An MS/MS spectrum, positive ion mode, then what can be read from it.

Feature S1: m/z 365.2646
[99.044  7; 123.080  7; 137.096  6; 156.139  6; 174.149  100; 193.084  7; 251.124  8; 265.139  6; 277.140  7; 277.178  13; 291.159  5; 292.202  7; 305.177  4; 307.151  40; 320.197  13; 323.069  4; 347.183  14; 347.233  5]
Low-mass fragments fit 137.096 C9H13O+, 123.080 C8H11O+. RT = 284 s

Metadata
Organism: Homo sapiens
Mass spectrometer: LTQ Orbitrap Velos
Run details: time: 18 hours; treatment: MERS-CoV expressing RFP infection; material: Calu-3 2B4 cells; method: lipidomics, positive mode
Dataset: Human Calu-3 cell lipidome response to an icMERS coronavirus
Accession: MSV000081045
